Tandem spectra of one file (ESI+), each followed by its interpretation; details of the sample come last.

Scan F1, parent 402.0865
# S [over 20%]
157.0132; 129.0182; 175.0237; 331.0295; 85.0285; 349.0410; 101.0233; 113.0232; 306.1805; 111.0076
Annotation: Tentative formulas, best first: C12H20NO14+ (score 0.31, explains 84%). Small ions: 113.0232 C5H5O3+, 111.0076 C5H3O3+, 101.0233 C4H5O3+, 85.0285 C4H5O2+. It comes off at 0.6 min.

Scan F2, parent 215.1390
# S [over 20%]
116.0706 [C5H10NO2+ (C5H9NO lost)]; 215.1388 [C10H19N2O3+ (precursor)]
# W [up to 5%]
121.0648 [C8H9O+ (C2H10N2O2 lost)]; 86.0965; 187.0276; 197.0933; 127.0864; 173.0922
Annotation: Ion C10H19N2O3+, likely [M+H]+ of C10H18N2O3; structure open. Confidence 0.90. It comes off at 0.8 min.

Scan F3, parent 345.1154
# S [over 20%]
345.1157 [C13H22NaO9+ (precursor)]
# M [5 to 20%]
313.0893 [C12H18NaO8+ (CH4O lost)]
# W [up to 5%]
283.0783 [C11H16NaO7+ (C2H6O2 lost)]; 285.0932 [C11H18NaO7+ (C2H4O2 lost)]; 327.1050 [C13H20NaO8+ (H2O lost)]; 327.0674; 203.0528 [C6H12NaO6+]; 169.0478 [C6H10NaO4+]; 153.0522 [C6H10NaO3+]; 183.0626 [C7H12NaO4+]
Annotation: Ion C13H22NaO9+, likely [M+Na]+ of C13H22O9; structure open. Confidence 0.71. It comes off at 0.8 min.

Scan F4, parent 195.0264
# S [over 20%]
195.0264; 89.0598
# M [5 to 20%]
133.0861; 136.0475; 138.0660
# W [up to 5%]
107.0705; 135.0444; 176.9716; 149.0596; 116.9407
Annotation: The ion is C7H8NaO5+. Another ion of the same compound would help confirm this. It comes off at 1.6 min.

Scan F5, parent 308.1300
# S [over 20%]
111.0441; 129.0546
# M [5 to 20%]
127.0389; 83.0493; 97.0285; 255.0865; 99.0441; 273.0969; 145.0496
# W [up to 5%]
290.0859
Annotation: Small ions: 111.0441 C6H7O2+, 99.0441 C5H7O2+, 97.0285 C5H5O2+, 83.0493 C5H7O+. It comes off at 0.8 min.

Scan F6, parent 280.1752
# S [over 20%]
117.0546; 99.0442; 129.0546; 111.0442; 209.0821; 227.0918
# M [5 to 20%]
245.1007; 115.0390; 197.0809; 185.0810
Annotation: Tentative formulas, best first: C12H26NO6+ (score 0.30, explains 65%). Small ions: 117.0546 C5H9O3+. It comes off at 1.7 min.

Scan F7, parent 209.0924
# S [over 20%]
181.0972 [C9H13N2O2+ (CO lost)]; 209.0924 [C10H13N2O3+ (precursor)]; 84.0445 [C4H6NO+]
# W [up to 5%]
84.9599; 111.0059; 111.0439; 191.0000; 87.0438
Annotation: Ion C10H13N2O3+, likely [M+H-H2O]+ of C10H14N2O4; structure open. A better scan would help confirm this. Confidence 0.76. It comes off at 1.3 min.
Chance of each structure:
  Cyclo(Pro-Glu), O=C(O)CCC1NC(=O)C2CCCN2C1=O as [M+H-H2O]+ (41%)
  1,7-diazatricyclo[7.3.0.03,7]dodecane-2,6,8-trione, O=C1C2CCC(=O)N2C(=O)C2CCCN12 as [M+H]+ (4%)
  not listed (55%)

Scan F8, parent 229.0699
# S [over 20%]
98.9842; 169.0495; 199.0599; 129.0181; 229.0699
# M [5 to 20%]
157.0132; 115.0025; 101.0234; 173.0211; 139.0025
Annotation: Neutral losses: CH2O to 199.0599, C2H4O2 to 169.0495. Small ions: 115.0025 C4H3O4+, 101.0234 C4H5O3+. It comes off at 0.6 min.

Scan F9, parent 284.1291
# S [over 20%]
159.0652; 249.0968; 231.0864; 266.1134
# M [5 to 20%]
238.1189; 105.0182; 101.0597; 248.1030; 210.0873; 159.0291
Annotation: Small ions: 105.0182 C3H5O4+, 101.0597 C5H9O2+. It comes off at 0.6 min.

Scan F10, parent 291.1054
# S [over 20%]
291.1053 [C10H20NaO8+ (precursor)]; 129.0546 [C6H9O3+]; 219.0477 [C6H12NaO7+ (C4H8O lost)]
# M [5 to 20%]
85.0285 [C4H5O2+]; 111.0440 [C6H7O2+]; 196.0964; 97.0284 [C5H5O2+]; 127.0389 [C6H7O3+]; 255.1339; 83.0492 [C5H7O+]
Annotation: Tentative composition C10H20NaO8+. Confidence 0.53. It comes off at 0.6 min.

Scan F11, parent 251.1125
# S [over 20%]
133.0494 [C5H9O4+]; 115.0389 [C5H7O3+]; 85.0285 [C4H5O2+]
# M [5 to 20%]
97.0284 [C5H5O2+]; 125.0233 [C6H5O3+]; 179.0549 [C6H11O6+ (C4H8O lost)]; 103.0389 [C4H7O3+]; 110.0712; 87.0441 [C4H7O2+]
# W [up to 5%]
178.1337
Annotation: Ion C10H19O7+, likely [M+H]+ of C10H18O7; structure open. Confidence 0.88. It comes off at 0.6 min.

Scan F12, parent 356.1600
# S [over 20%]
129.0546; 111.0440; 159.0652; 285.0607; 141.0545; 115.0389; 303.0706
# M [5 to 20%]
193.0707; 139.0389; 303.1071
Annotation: Small ions: 115.0389 C5H7O3+, 111.0440 C6H7O2+. It comes off at 0.8 min.

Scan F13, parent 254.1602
# S [over 20%]
195.1127 [C10H15N2O2+ (CH5N3 lost)]; 254.1611 [C11H20N5O2+ (precursor)]
# M [5 to 20%]
129.0181; 194.1287 [C10H16N3O+ (CH4N2O lost)]; 236.0913; 167.1177 [C9H15N2O+ (C2H5N3O lost)]; 85.0285 [C4H5O2+]; 111.0077; 218.0815; 237.1351 [C11H17N4O2+ (NH3 lost)]
Annotation: [M+H]+ of C11H19N5O2; a weak lead is Verpacamide A, NC(N)=NCCCC1NC(=O)C2CCCN2C1=O or something close to it. Likely class: Carboxylic acids and derivatives. Confidence 0.54. It comes off at 0.7 min.
Chance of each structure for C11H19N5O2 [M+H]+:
  Verpacamide A, NC(N)=NCCCC1NC(=O)C2CCCN2C1=O (54%)
  not listed (46%)

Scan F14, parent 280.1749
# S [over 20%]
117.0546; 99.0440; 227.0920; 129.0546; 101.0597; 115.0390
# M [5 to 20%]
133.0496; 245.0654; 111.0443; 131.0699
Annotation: Small ions: 117.0546 C5H9O3+, 101.0597 C5H9O2+. It comes off at 1.3 min.

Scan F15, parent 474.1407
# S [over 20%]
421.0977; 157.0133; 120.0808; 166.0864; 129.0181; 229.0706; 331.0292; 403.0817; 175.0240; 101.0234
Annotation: Small ions: 120.0808 C8H10N+, 101.0234 C4H5O3+. Possible markers: 120.0808 (phenylalanine immonium). It comes off at 0.8 min.

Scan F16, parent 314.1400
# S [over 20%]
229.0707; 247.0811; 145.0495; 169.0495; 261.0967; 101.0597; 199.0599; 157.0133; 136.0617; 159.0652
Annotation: Small ions: 101.0597 C5H9O2+. It comes off at 0.6 min.

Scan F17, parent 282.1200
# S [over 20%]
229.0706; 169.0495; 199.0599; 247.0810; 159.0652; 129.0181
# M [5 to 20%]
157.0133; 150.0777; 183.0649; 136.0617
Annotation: Neutral losses: C5H8O4 to 150.0777, C6H10O4 to 136.0617. It comes off at 0.7 min.

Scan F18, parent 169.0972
# S [over 20%]
169.0972 [C8H13N2O2+ (precursor)]
# M [5 to 20%]
98.0601 [C5H8NO+ (C3H5NO lost)]; 151.0865 [C8H11N2O+ (H2O lost)]; 141.1022 [C7H13N2O+ (CO lost)]
# W [up to 5%]
121.0759 [C7H9N2+ (CH4O2 lost)]; 96.0806 [C6H10N+ (C2H3NO2 lost)]; 152.0704 [C8H10NO2+ (NH3 lost)]; 97.0285 [C5H5O2+ (C3H8N2 lost)]; 109.0760 [C6H9N2+ (C2H4O2 lost)]; 125.1071 [C7H13N2+ (CO2 lost)]
Annotation: Tentatively Cyclo(-Ala-Pro), CC1N=C(O)C2CCCN2C1=O (C8H12N2O2, [M+H]+). Confidence 0.62. It comes off at 0.9 min.
Chance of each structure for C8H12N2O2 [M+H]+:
  Cyclo(-Ala-Pro), CC1N=C(O)C2CCCN2C1=O (62%)
  3-[2-[[(Z)-3-oxoprop-1-enyl]amino]ethylamino]prop-2-enal, O=CC=CNCCNC=CC=O (5%)
  not listed (33%)

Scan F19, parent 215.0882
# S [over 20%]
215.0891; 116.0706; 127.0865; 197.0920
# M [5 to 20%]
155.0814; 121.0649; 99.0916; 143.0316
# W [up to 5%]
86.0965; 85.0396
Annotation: Unassigned. It comes off at 0.8 min.

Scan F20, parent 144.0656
# S [over 20%]
84.0445 [C4H6NO+ (C2H4O2 lost)]; 84.9598
# M [5 to 20%]
144.0655 [C6H10NO3+ (precursor)]; 102.9703; 116.0706 [C5H10NO2+ (CO lost)]
# W [up to 5%]
120.9809; 126.0913
Annotation: The ion is C6H10NO3+. A better scan would help confirm this. Confidence 0.98. It comes off at 1.2 min.
Chance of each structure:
  Methyl L-pyroglutamate, COC(=O)C1CCC(O)=N1 as [M+H]+ (33%)
  Glutamic acid gamma methyl ester, COC(=O)CCC(N)C(=O)O as [M+H-H2O]+ (4%)
  methyl glutamate, COC(=O)C(N)CCC(=O)O as [M+H-H2O]+ (3%)
  not listed (60%)

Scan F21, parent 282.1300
# S [over 20%]
282.1310 [C12H21NNaO5+ (precursor)]; 229.0710; 167.0554; 168.0631 [C6H11NNaO3+]; 247.0811
# M [5 to 20%]
159.0653 [C7H11O4+]; 169.0496 [C8H9O4+]; 199.0600 [C9H11O5+ (C3H10NNa lost)]; 129.0182 [C5H5O4+]; 157.0132 [C6H5O5+]
Annotation: Ion C12H21NNaO5+, likely [M+Na]+ of C12H21NO5; structure open. Another ion of the same compound would help confirm this. Confidence 0.72. It comes off at 0.9 min.

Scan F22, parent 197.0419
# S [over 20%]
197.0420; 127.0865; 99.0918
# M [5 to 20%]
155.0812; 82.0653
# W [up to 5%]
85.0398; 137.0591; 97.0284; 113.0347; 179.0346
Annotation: The ion is C7H10NaO5+. Another ion of the same compound would help confirm this. It comes off at 1.0 min.

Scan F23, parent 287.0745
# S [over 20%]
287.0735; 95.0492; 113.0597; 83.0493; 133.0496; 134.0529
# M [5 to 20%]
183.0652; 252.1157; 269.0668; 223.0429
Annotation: Small ions: 113.0597 C6H9O2+, 95.0492 C6H7O+, 83.0493 C5H7O+. It comes off at 0.6 min.

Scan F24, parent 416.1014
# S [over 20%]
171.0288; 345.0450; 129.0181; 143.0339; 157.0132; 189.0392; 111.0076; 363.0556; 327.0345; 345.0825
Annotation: Tentative formulas, best first: C13H22NO14+ (score 0.21, explains 95%). Small ions: 111.0076 C5H3O3+. It comes off at 0.6 min.

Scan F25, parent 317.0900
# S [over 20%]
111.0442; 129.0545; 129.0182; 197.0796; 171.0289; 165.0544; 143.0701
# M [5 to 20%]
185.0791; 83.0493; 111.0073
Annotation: Small ions: 111.0442 C6H7O2+, 111.0073 C5H3O3+, 83.0493 C5H7O+. It comes off at 1.6 min.

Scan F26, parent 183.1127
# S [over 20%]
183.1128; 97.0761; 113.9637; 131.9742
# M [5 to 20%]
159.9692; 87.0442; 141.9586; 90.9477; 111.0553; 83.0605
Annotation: Tentative composition C9H15N2O2+. This spectrum alone may not be enough to confirm it. It comes off at 0.8 min.

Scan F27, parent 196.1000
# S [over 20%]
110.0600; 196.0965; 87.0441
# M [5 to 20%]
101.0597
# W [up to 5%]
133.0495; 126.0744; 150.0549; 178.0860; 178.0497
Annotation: Tentative formulas, best first: C7H18NO3S+ (score 0.88, explains 61%). The first would be C7H17NO3S as [M+H]+. Under C7H18NO3S+: main product ions: 110.0600 C6H8NO+, 101.0597 C5H9O2+, 87.0441 C4H7O2+. It comes off at 0.6 min.

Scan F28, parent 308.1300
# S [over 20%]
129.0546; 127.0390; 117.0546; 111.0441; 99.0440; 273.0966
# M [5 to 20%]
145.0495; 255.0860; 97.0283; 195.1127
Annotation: Small ions: 127.0390 C6H7O3+, 117.0546 C5H9O3+, 111.0441 C6H7O2+, 99.0440 C5H7O2+. It comes off at 1.7 min.

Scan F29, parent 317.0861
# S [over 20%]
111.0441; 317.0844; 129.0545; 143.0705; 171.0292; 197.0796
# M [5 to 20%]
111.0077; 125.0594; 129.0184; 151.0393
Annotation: Neutral losses: C6H10O4 to 171.0292. Small ions: 171.0292 C7H7O5+, 143.0705 C7H11O3+, 111.0441 C6H7O2+, 111.0077 C5H3O3+. It comes off at 1.4 min.

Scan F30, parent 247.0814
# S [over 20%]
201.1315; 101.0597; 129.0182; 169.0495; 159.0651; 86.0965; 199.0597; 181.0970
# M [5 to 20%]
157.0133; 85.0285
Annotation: Neutral losses: C6H10O5 to 85.0285. Small ions: 85.0285 C4H5O2+. It comes off at 0.7 min.

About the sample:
Source: Serratia plymuthica
MS platform: Q-Exactive
Preparation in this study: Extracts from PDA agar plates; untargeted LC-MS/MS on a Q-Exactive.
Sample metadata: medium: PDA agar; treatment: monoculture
Data set: Fusarium - Serratia Interaction
Repository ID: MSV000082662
